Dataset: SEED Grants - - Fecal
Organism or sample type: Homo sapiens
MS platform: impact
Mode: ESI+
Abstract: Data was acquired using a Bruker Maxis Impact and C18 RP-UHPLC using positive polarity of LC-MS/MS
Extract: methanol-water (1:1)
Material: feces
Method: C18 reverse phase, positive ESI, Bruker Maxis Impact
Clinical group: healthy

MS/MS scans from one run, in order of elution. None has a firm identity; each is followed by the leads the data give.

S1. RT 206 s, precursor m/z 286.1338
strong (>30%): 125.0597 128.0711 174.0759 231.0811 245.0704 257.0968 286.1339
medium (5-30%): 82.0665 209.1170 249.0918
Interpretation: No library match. No confident formula. By mass alone: 82.0665 C5H8N+.

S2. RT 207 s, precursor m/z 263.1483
strong (>30%): 83.0871 [C6H11+ (loss of C6H12O6)] 97.1014 [C7H13+ (loss of C5H10O6)] 107.0861 [C8H11+ (loss of C4H12O6)] 125.0967 [C8H13O+ (loss of C4H10O5)] 171.1012 [C9H15O3+ (loss of C3H8O3)] 189.1119 [C9H17O4+ (loss of C3H6O2)]
medium (5-30%): 81.0707 [C6H9+ (loss of C6H14O6)] 135.0808 [C9H11O+ (loss of C3H12O5)] 206.0805 227.1276 [C12H19O4+ (loss of 2 H2O)]
Interpretation: Probably MG 9:1;O2, C12H22O6, as [M+H]+.

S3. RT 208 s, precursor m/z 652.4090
strong (>30%): 89.0608 [C4H9O2+] 133.0863 [C6H13O3+] 177.1125 [C8H17O4+] 307.1503 [C24H19+] 337.1033
medium (5-30%): 338.1078 351.1768 367.2068 369.2275 635.3837 [C28H59O15+ (loss of NH3)]
Interpretation: [M+NH4]+ of C28H58O15; best candidate, uncertain: HO-PEG14-OH, OCCOCCOCCOCCOCCOCCOCCOCCOCCOCCOCCOCCOCCOCCO. Likely class: Organooxygen compounds.
Structure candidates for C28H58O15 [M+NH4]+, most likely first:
0.58 HO-PEG14-OH, OCCOCCOCCOCCOCCOCCOCCOCCOCCOCCOCCOCCOCCOCCO
0.42 not listed
